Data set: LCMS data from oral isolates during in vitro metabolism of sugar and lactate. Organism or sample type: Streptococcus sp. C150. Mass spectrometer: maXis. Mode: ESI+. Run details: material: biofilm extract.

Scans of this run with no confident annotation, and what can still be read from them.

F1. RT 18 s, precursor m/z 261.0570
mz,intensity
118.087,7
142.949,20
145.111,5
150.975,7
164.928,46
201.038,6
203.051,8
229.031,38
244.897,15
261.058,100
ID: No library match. No confident formula. Neutral losses: CH4O to 229.031. Low-mass fragments fit 118.087 C5H12NO2+.

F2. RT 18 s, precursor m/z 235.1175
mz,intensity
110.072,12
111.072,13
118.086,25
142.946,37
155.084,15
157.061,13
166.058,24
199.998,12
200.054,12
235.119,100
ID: Best ion formula, uncertain: C11H15N4O2+. A better scan would help confirm this.

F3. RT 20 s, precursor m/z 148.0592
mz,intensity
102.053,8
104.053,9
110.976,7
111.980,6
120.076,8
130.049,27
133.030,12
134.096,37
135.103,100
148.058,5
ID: Best ion formula, uncertain: C5H10NO4+. A better scan would help confirm this. Much of the strong signal is not assigned to this ion.

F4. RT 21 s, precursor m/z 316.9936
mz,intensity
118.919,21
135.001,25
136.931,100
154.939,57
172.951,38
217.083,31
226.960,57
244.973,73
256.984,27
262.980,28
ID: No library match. No confident formula. Neutral losses: C6H10O5 to 154.939, C6H12O6 to 136.931.

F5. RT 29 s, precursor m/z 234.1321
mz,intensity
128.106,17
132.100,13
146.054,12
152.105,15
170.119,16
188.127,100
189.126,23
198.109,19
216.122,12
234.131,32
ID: The ion is C10H20NO5+. A better scan would help confirm this. (p = 0.91).
Peak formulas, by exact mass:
- 128.106 C7H14NO+
- 132.100 C6H14NO2+
- 152.105 C9H14NO+ loss of CH6O4
- 170.119 C9H16NO2+ loss of CH2O2 + H2O
- 188.127 C9H18NO3+ loss of CH2O2
- 216.122 C10H18NO4+ loss of H2O
- 234.131 C10H20NO5+ (precursor)

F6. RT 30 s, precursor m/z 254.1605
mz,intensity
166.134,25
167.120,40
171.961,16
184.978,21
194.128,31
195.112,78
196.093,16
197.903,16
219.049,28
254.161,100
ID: The ion is C11H20N5O2+. A better scan would help confirm this. Much of the strong signal is not assigned to this ion.

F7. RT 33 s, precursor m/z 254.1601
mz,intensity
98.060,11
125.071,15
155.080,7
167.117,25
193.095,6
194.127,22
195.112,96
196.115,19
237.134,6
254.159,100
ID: Best ion formula, uncertain: C11H20N5O2+. A better scan would help confirm this. (p = 0.69).
Candidates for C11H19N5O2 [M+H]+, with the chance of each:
- Verpacamide A, NC(N)=NCCCC1NC(=O)C2CCCN2C1=O, p=0.43
- none of these, p=0.57
Peak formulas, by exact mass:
- 98.060 C5H8NO+
- 125.071 C6H9N2O+
- 167.117 C9H15N2O+ loss of C2H5N3O
- 194.127 C10H16N3O+ loss of CH4N2O
- 195.112 C10H15N2O2+ loss of CH5N3
- 237.134 C11H17N4O2+ loss of NH3

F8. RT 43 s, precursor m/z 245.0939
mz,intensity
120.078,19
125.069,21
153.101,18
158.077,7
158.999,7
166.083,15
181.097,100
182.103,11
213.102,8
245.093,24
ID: Best ion formula, uncertain: C13H13N2O3+.

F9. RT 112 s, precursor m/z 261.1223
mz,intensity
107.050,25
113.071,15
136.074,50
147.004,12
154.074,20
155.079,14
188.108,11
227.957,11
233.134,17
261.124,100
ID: Tentatively cyclo(tyrosyl-prolyl), O=C1NC(Cc2ccc(O)cc2)C(=O)N2CCCC12 or a related isomer (C14H16N2O3, [M+H]+).

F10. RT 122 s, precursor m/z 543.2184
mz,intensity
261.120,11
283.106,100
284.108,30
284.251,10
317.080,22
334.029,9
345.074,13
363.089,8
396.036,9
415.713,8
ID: The ion is C28H32N4NaO6+. A better scan would help confirm this. (p = 0.96).
Peak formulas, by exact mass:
- 334.029 C16H9NNaO6+
- 363.089 C21H15O6+

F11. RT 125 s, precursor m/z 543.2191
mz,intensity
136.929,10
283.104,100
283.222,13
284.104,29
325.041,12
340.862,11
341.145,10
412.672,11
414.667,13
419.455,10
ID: The ion is C28H32N4NaO6+. A better scan would help confirm this. (p = 0.96)

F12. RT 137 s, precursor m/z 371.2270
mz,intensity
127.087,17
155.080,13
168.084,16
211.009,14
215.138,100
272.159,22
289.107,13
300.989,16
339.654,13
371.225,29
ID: Ion C17H31N4O5+, likely [M+H]+ of C17H30N4O5; structure open. Class: Polypeptides. A better scan would help confirm this. (p = 0.83).
Candidates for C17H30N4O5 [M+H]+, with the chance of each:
- CC(C)C(N)C(=O)NCC(=O)N1CCCC1C(=O)NC(C(=O)O)C(C)C (in silico), p=0.18
- none of these, p=0.82
Peak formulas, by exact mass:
- 127.087 C6H11N2O+
- 155.080 C7H11N2O2+
- 215.138 C10H19N2O3+
- 272.159 C12H22N3O4+ loss of C5H9NO
- 371.225 C17H31N4O5+ (precursor)

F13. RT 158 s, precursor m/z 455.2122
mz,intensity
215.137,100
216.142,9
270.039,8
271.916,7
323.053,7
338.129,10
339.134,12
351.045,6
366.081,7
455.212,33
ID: Best ion formula, uncertain: C20H31N4O8+. A better scan would help confirm this. (p = 0.62).
Candidates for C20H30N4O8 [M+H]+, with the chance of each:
- CC(C)C(NC(=O)C1CCCN1C(=O)C(CCC(=O)O)NC(=O)C1CCC(=O)N1)C(=O)O (in silico), p=0.12
- none of these, p=0.88
Peak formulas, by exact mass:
- 215.137 C10H19N2O3+
- 339.134 C19H19N2O4+
- 455.212 C20H31N4O8+ (precursor)

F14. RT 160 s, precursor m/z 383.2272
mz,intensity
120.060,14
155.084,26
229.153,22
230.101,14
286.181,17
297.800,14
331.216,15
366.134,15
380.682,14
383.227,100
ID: Best ion formula, uncertain: C18H31N4O5+. A better scan would help confirm this. Much of the strong signal is not assigned to this ion.

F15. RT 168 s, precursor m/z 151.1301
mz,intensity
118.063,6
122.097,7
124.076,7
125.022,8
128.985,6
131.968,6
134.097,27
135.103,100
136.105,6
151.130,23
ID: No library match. No confident formula.

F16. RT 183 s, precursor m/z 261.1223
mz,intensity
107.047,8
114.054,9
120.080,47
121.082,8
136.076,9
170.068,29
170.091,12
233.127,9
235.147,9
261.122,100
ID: Best ion formula, uncertain: C14H17N2O3+. (p = 0.59).
Candidates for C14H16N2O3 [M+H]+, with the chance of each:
- cyclo(Phe-4-Hyp), O=C1C(Cc2ccccc2)N=C(O)C2CC(O)CN12, p=0.14
- none of these, p=0.86
Peak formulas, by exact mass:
- 107.047 C7H7O+
- 114.054 C5H8NO2+
- 120.080 C8H10N+
- 136.076 C8H10NO+
- 233.127 C13H17N2O2+ loss of CO
- 261.122 C14H17N2O3+ (precursor)

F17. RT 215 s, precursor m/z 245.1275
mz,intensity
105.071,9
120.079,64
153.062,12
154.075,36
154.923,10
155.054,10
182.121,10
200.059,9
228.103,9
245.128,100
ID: Best ion formula, uncertain: C14H17N2O2+.

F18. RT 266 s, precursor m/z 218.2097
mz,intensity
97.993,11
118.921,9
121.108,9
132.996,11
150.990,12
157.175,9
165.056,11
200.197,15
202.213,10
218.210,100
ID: Best ion formula, uncertain: C12H28NO2+. A better scan would help confirm this.

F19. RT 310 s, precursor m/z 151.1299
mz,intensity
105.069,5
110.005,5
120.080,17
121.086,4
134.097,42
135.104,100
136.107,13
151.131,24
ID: The ion is C10H16N+. The selected precursor is its M+1 isotope peak. (p = 0.90)

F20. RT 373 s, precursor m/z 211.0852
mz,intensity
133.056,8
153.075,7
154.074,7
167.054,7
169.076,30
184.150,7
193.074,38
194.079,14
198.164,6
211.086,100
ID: The ion is C13H11N2O+. A better scan would help confirm this.

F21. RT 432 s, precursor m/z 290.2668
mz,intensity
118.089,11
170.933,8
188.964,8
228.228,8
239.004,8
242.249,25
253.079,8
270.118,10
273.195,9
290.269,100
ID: Best ion formula, uncertain: C16H36NO3+. A better scan would help confirm this.

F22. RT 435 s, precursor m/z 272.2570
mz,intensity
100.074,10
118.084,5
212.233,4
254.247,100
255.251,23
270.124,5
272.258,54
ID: Ion C16H34NO2+, likely [M+H]+ of C16H33NO2; structure open. A better scan would help confirm this. (p = 0.91).
Peak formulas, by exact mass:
- 100.074 C5H10NO+
- 254.247 C16H32NO+ loss of H2O
- 272.258 C16H34NO2+ (precursor)

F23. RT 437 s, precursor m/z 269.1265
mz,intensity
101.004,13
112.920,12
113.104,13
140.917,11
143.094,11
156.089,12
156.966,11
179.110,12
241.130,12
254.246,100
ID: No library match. No confident formula. Neutral losses: CO to 241.130.

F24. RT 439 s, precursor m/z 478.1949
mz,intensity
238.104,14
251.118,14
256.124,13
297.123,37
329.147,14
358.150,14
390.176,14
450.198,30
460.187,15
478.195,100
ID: Best ion formula, uncertain: C26H28N3O6+. A better scan would help confirm this. (p = 0.69).
Peak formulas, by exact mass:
- 238.104 C7H16N3O6+
- 251.118 C16H15N2O+
- 297.123 C17H17N2O3+
- 329.147 C18H21N2O4+
- 450.198 C25H28N3O5+ loss of CO
- 460.187 C26H26N3O5+ loss of H2O
- 478.195 C26H28N3O6+ (precursor)

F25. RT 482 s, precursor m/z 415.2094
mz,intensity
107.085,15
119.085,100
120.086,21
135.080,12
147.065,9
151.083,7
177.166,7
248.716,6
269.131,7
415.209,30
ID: Ion C24H31O6+, likely [M+H]+ of C24H30O6; structure open. A better scan would help confirm this. (p = 0.74).
Peak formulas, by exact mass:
- 107.085 C8H11+
- 119.085 C9H11+
- 135.080 C9H11O+
- 147.065 C6H11O4+
- 269.131 C21H17+
- 415.209 C24H31O6+ (precursor)

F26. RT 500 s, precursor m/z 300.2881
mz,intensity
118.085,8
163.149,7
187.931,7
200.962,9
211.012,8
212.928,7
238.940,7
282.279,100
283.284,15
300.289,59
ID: Best ion formula, uncertain: C18H38NO2+. (p = 0.86).
Peak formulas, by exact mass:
- 118.085 C5H12NO2+
- 163.149 C12H19+
- 282.279 C18H36NO+ loss of H2O
- 300.289 C18H38NO2+ (precursor)

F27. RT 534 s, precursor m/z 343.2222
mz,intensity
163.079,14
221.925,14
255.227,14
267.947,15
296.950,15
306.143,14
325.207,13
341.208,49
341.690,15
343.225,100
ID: Best ion formula, uncertain: C20H32NaO3+. This ion alone may not settle the call.

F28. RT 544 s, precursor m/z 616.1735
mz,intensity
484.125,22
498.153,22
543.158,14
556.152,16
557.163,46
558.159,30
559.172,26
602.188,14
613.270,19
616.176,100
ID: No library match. No confident formula. Neutral losses: C2H4O2 to 556.152, C5H8O4 to 484.125.

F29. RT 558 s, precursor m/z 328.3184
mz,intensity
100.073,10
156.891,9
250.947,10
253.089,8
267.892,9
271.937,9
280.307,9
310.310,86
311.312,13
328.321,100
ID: Ion C20H42NO2+, likely [M+H]+ of C20H41NO2; structure open. A better scan would help confirm this. (p = 0.72).
Peak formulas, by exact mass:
- 310.310 C20H40NO+ loss of H2O
- 328.321 C20H42NO2+ (precursor)

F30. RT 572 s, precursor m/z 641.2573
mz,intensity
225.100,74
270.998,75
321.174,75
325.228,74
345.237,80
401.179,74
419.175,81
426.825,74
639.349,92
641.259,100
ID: Best ion formula, uncertain: C33H38N4NaO8+. (p = 0.58).
Candidates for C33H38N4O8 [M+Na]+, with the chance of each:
- APC, CCc1c2c(nc3ccc(OC(=O)N4CCC(NCCCCC(=O)O)CC4)cc13)-c1cc3c(c(=O)n1C2)COC(=O)C3(O)CC, p=0.48
- none of these, p=0.52
